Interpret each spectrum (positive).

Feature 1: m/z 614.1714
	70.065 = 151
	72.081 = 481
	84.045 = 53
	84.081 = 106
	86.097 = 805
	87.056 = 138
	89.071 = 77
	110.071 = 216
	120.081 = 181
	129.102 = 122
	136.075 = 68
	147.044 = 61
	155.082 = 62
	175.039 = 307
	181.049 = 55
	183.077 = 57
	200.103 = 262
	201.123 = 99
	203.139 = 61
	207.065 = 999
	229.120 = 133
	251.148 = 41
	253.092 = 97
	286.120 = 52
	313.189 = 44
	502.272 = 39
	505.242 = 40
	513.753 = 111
Small ions: 155.082 C7H11N2O2+, 136.075 C8H10NO+, 129.102 C6H13N2O+, 120.081 C8H10N+, 110.071 C5H8N3+, 89.071 C3H9N2O+, 87.056 C3H7N2O+, 86.097 C5H12N+, 84.081 C5H10N+, 84.045 C4H6NO+, 72.081 C4H10N+, 70.065 C4H8N+. Often a marker: 120.081 (phenylalanine immonium), 110.071 (histidine immonium), 86.097 (leucine or isoleucine immonium); isomers are possible. The spectrum may be mixed. RT 9.6 min. CE 30.

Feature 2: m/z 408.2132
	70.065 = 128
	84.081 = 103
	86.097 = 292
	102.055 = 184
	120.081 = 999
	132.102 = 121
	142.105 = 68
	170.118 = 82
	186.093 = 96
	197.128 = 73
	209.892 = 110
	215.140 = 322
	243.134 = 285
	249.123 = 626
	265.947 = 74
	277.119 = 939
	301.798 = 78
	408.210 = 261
C20H30N3O6+; most likely C20H29N3O6 as [M+H]+. No structure assigned. Likely class: Polypeptides. Estimated probability 0.96. RT 9.7 min. CE 30.
Chance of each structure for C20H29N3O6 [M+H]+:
Phe-Glu-Leu, CC(C)CC(NC(=O)C(CCC(=O)O)NC(=O)C(N)Cc1ccccc1)C(=O)O 0.30
Phe-Glu-Ile, CCC(C)C(NC(=O)C(CCC(=O)O)NC(=O)C(N)Cc1ccccc1)C(=O)O 0.14
other 0.56
Fragment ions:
408.210 = C20H30N3O6+ precursor
277.119 = C14H17N2O4+ (C6H13NO2 lost)
249.123 = C13H17N2O3+ (C7H13NO3 lost)
243.134 = C11H19N2O4+ (C9H11NO2 lost)
215.140 = C10H19N2O3+ (C10H11NO3 lost)
197.128 = C10H17N2O2+
170.118 = C9H16NO2+
132.102 = C6H14NO2+
120.081 = C8H10N+
102.055 = C4H8NO2+
86.097 = C5H12N+
84.081 = C5H10N+
70.065 = C4H8N+

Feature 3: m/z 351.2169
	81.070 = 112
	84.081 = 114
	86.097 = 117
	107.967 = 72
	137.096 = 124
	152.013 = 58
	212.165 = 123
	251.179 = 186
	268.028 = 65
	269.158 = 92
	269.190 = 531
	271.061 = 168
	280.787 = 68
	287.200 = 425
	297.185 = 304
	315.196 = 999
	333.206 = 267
Neutral losses: H2O to 333.206, 2 H2O to 315.196, 3 H2O to 297.185, CH2O2 + H2O to 287.200. Small ions: 86.097 C5H12N+, 84.081 C5H10N+, 81.070 C6H9+. RT 9.8 min. CE 30.

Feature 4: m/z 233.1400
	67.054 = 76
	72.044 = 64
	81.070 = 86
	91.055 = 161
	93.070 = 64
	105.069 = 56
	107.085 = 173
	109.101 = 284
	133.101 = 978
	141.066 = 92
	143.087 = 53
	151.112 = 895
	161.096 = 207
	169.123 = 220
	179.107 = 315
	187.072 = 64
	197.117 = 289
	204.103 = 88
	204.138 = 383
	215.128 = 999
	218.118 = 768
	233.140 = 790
Small ions: 169.123 C10H17O2+, 109.101 C8H13+, 81.070 C6H9+, 72.044 C3H6NO+, 67.054 C5H7+. RT 9.8 min. CE 30.

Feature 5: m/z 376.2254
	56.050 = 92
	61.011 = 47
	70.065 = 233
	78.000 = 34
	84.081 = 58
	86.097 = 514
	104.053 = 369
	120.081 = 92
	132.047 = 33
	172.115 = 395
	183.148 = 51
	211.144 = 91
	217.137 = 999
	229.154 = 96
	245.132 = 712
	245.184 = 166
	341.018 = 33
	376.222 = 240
Small ions: 120.081 C8H10N+, 86.097 C5H12N+, 84.081 C5H10N+, 70.065 C4H8N+, 56.050 C3H6N+. Often a marker: 86.097 (leucine or isoleucine immonium), 70.065 (proline immonium); isomers are possible. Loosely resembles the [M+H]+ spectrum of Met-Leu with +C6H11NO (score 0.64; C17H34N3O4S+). RT 9.8 min. CE 30.

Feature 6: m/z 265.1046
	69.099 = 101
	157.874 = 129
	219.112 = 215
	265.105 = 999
Composition C12H18NaO5+; not identified further. This ion alone may not settle the call. RT 9.8 min. CE 30.

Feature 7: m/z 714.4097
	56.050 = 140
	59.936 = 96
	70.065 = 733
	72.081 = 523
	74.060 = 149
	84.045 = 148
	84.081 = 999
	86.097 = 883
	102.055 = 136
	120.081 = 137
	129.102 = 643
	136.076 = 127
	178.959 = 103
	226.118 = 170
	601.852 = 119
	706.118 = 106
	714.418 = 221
Small ions: 136.076 C8H10NO+, 129.102 C6H13N2O+, 120.081 C8H10N+, 102.055 C4H8NO2+, 86.097 C5H12N+, 84.081 C5H10N+, 74.060 C3H8NO+, 72.081 C4H10N+, 70.065 C4H8N+, 56.050 C3H6N+. Often a marker: 86.097 (leucine or isoleucine immonium), 84.081 (lysine or pipecolate immonium), 70.065 (proline immonium); isomers are possible. The spectrum may be mixed. RT 9.9 min. CE 30.

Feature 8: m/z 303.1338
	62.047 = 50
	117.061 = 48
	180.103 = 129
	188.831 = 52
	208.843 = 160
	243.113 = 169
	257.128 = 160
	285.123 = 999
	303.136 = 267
Tentative composition C16H19N2O4+. Estimated probability 0.53. The spectrum may be mixed. RT 9.9 min. CE 30.
Fragment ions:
303.136 = C16H19N2O4+ precursor
285.123 = C16H17N2O3+ (H2O lost)
257.128 = C15H17N2O2+ (CH2O2 lost)
243.113 = C14H15N2O2+ (C2H4O2 lost)
180.103 = C10H14NO2+ (C6H5NO2 lost)

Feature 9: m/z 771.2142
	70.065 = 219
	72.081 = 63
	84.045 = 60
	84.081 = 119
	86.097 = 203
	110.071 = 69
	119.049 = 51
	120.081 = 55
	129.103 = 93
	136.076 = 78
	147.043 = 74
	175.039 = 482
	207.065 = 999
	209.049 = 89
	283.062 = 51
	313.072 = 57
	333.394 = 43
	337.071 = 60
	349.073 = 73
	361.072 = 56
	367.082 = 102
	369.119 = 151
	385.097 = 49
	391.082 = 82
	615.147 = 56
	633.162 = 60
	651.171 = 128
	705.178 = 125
Small ions: 136.076 C8H10NO+, 129.103 C6H13N2O+, 120.081 C8H10N+, 110.071 C5H8N3+, 86.097 C5H12N+, 84.081 C5H10N+, 84.045 C4H6NO+, 72.081 C4H10N+, 70.065 C4H8N+. Often a marker: 86.097 (leucine or isoleucine immonium), 70.065 (proline immonium); isomers are possible. RT 10.0 min. CE 30.

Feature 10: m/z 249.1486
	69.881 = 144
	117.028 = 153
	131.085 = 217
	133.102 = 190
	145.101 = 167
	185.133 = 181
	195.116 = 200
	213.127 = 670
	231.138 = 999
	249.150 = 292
C15H21O3+; most likely C15H20O3 as [M+H]+. No structure assigned. Estimated probability 0.87. RT 10.1 min. CE 30.
Chance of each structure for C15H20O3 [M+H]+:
inuviscolide, C=C1C(=O)OC2CC(=C)C3CCC(C)(O)C3CC12 0.23
Micheliolide, C=C1C(=O)OC2C1CCC(C)=C1CCC(C)(O)C12 0.10
Ivalin, C=C1C(=O)OC2CC3(C)CC(O)CC(=C)C3CC12 0.05
C=C1C(=O)OC2C(=C)C3CCC(C)(O)C3CCC12 0.04
other 0.58
Fragment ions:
249.150 = C15H21O3+ precursor
231.138 = C15H19O2+ (H2O lost)
213.127 = C15H17O+ (2 H2O lost)
195.116 = C15H15+ (3 H2O lost)
185.133 = C14H17+ (CH2O2 + H2O lost)
145.101 = C11H13+ (C4H8O3 lost)
133.102 = C10H13+ (C5H8O3 lost)
131.085 = C10H11+ (C5H10O3 lost)

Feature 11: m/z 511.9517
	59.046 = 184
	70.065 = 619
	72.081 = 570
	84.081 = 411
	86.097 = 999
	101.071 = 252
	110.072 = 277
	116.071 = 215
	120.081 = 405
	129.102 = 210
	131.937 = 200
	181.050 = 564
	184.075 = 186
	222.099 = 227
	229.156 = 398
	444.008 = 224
Small ions: 129.102 C6H13N2O+, 120.081 C8H10N+, 116.071 C5H10NO2+, 110.072 C5H8N3+, 101.071 C4H9N2O+, 86.097 C5H12N+, 84.081 C5H10N+, 72.081 C4H10N+, 70.065 C4H8N+. Often a marker: 120.081 (phenylalanine immonium), 110.072 (histidine immonium), 84.081 (lysine or pipecolate immonium); isomers are possible. RT 10.1 min. CE 30.

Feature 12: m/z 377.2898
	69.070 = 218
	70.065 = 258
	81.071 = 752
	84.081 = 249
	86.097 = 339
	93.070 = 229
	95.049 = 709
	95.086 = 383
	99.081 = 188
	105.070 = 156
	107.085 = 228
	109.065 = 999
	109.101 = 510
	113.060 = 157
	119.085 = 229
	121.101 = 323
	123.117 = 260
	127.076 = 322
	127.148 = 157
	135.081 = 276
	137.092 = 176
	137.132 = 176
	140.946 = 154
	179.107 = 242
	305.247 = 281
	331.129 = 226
Small ions: 135.081 C9H11O+, 127.148 C9H19+, 127.076 C7H11O2+, 123.117 C9H15+, 113.060 C6H9O2+, 109.101 C8H13+, 109.065 C7H9O+, 107.085 C8H11+, 105.070 C8H9+, 99.081 C6H11O+, 95.086 C7H11+, 95.049 C6H7O+, 93.070 C7H9+, 86.097 C5H12N+, 84.081 C5H10N+, 70.065 C4H8N+, 69.070 C5H9+. Often a marker: 86.097 (leucine or isoleucine immonium), 84.081 (lysine or pipecolate immonium), 70.065 (proline immonium); isomers are possible. RT 10.1 min. CE 30.

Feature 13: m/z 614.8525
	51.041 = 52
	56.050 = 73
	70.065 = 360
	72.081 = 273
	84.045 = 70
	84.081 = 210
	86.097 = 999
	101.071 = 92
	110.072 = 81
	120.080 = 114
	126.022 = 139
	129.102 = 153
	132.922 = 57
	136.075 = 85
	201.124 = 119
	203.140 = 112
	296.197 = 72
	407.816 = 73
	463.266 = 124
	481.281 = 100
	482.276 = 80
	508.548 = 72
Small ions: 136.075 C8H10NO+, 129.102 C6H13N2O+, 110.072 C5H8N3+, 101.071 C4H9N2O+, 86.097 C5H12N+, 84.081 C5H10N+, 72.081 C4H10N+, 70.065 C4H8N+, 56.050 C3H6N+. Often a marker: 86.097 (leucine or isoleucine immonium), 84.081 (lysine or pipecolate immonium), 70.065 (proline immonium); isomers are possible. RT 10.2 min. CE 30.

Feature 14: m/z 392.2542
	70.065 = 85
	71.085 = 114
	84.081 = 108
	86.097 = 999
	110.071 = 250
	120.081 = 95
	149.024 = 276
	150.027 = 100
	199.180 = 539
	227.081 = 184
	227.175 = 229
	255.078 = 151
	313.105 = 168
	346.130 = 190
Tentatively Leu-Leu-Phe, CC(C)CC(N)C(=O)NC(CC(C)C)C(=O)NC(Cc1ccccc1)C(=O)O or a related isomer (C21H33N3O4, [M+H]+). Likely class: Polypeptides. Estimated probability 0.52. The spectrum may be mixed. RT 10.2 min. CE 30.
Chance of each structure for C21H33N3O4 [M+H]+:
Leu-Leu-Phe, CC(C)CC(N)C(=O)NC(CC(C)C)C(=O)NC(Cc1ccccc1)C(=O)O 0.17
Ile-Leu-Phe, CCC(C)C(N)C(=O)NC(CC(C)C)C(=O)NC(Cc1ccccc1)C(=O)O 0.05
Leu-Ile-Phe, CCC(C)C(NC(=O)C(N)CC(C)C)C(=O)NC(Cc1ccccc1)C(=O)O 0.05
Ile-Ile-Phe, CCC(C)C(N)C(=O)NC(C(=O)NC(Cc1ccccc1)C(=O)O)C(C)CC 0.04
other 0.69
Fragment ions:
227.175 = C12H23N2O2+ (C9H11NO2 lost)
199.180 = C11H23N2O+ (C10H11NO3 lost)
149.024 = C8H5O3+
120.081 = C8H10N+
110.071 = C5H8N3+
86.097 = C5H12N+
84.081 = C5H10N+
71.085 = C5H11+
70.065 = C4H8N+

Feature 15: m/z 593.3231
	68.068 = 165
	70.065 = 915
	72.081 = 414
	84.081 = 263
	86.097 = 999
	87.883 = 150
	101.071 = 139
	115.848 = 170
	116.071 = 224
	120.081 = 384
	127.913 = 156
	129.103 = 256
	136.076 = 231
Small ions: 136.076 C8H10NO+, 129.103 C6H13N2O+, 120.081 C8H10N+, 116.071 C5H10NO2+, 101.071 C4H9N2O+, 86.097 C5H12N+, 84.081 C5H10N+, 72.081 C4H10N+, 70.065 C4H8N+. Often a marker: 136.076 (tyrosine immonium), 120.081 (phenylalanine immonium), 86.097 (leucine or isoleucine immonium); isomers are possible. Tentative formulas, best first: C34H45N2O7+ (score 0.14, explains 78%). RT 10.2 min. CE 30.

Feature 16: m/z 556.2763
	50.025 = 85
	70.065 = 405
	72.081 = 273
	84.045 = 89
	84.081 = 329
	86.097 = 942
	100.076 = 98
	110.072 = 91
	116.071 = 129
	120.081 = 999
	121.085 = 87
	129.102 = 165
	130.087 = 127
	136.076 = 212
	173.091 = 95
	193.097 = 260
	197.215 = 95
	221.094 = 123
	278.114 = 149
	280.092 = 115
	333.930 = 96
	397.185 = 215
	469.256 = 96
Likely Leu-enkephalin, CC(C)CC(NC(=O)C(Cc1ccccc1)NC(=O)CNC(=O)CNC(=O)C(N)Cc1ccc(O)cc1)C(=O)O or a close isomer (C28H37N5O7, [M+H]+). Estimated probability 0.80. RT 10.2 min. CE 30.
Chance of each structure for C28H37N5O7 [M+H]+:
Leu-enkephalin, CC(C)CC(NC(=O)C(Cc1ccccc1)NC(=O)CNC(=O)CNC(=O)C(N)Cc1ccc(O)cc1)C(=O)O 0.44
CCC(C)C(NC(=O)C(Cc1ccccc1)NC(=O)CNC(=O)CNC(=O)C(N)Cc1ccc(O)cc1)C(=O)O 0.04
other 0.52
Fragment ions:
397.185 = C18H27N3O7+•
280.092 = C12H14N3O5+
278.114 = C13H16N3O4+
221.094 = C14H11N3+•
193.097 = C10H13N2O2+
173.091 = C7H13N2O3+
136.076 = C8H10NO+
130.087 = C6H12NO2+
129.102 = C6H13N2O+
120.081 = C8H10N+
116.071 = C5H10NO2+
110.072 = C5H8N3+
100.076 = C5H10NO+
86.097 = C5H12N+
84.081 = C5H10N+
84.045 = C4H6NO+
72.081 = C4H10N+
70.065 = C4H8N+

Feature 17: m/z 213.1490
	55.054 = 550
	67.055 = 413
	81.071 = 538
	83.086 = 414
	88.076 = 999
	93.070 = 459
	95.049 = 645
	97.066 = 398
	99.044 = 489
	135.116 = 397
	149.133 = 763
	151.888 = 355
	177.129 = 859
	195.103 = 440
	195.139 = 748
Tentative composition C12H21O3+. Estimated probability 0.87. RT 10.2 min. CE 30.
Fragment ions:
195.139 = C12H19O2+ (H2O lost)
149.133 = C11H17+ (CH2O2 + H2O lost)
135.116 = C10H15+ (C2H6O3 lost)
99.044 = C5H7O2+ (C7H14O lost)
97.066 = C6H9O+ (C6H12O2 lost)
95.049 = C6H7O+ (C6H14O2 lost)
93.070 = C7H9+ (C5H12O3 lost)
83.086 = C6H11+ (C6H10O3 lost)
81.071 = C6H9+ (C6H12O3 lost)
67.055 = C5H7+ (C7H14O3 lost)
55.054 = C4H7+ (C8H14O3 lost)

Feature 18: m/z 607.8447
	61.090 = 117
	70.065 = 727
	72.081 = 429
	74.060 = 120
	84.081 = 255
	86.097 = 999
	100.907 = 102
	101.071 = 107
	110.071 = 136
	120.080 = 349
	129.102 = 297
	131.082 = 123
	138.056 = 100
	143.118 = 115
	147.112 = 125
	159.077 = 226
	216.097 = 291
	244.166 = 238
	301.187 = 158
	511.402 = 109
Small ions: 159.077 C6H11N2O3+, 143.118 C7H15N2O+, 138.056 C7H8NO2+, 131.082 C5H11N2O2+, 129.102 C6H13N2O+, 120.080 C8H10N+, 110.071 C5H8N3+, 101.071 C4H9N2O+, 86.097 C5H12N+, 84.081 C5H10N+, 74.060 C3H8NO+, 72.081 C4H10N+, 70.065 C4H8N+. Often a marker: 120.080 (phenylalanine immonium), 86.097 (leucine or isoleucine immonium), 84.081 (lysine or pipecolate immonium); isomers are possible. The spectrum may be mixed. RT 10.3 min. CE 30.

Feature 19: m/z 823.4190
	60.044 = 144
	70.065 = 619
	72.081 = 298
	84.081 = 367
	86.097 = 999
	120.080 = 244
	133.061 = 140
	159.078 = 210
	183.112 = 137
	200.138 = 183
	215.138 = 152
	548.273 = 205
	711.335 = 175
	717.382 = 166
Small ions: 86.097 C5H12N+, 84.081 C5H10N+, 72.081 C4H10N+, 70.065 C4H8N+, 60.044 C2H6NO+. Often a marker: 86.097 (leucine or isoleucine immonium), 84.081 (lysine or pipecolate immonium), 70.065 (proline immonium); isomers are possible. RT 10.3 min. CE 30.

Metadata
Mass spectrometer: Thermo Q Exactive Orbitrap
This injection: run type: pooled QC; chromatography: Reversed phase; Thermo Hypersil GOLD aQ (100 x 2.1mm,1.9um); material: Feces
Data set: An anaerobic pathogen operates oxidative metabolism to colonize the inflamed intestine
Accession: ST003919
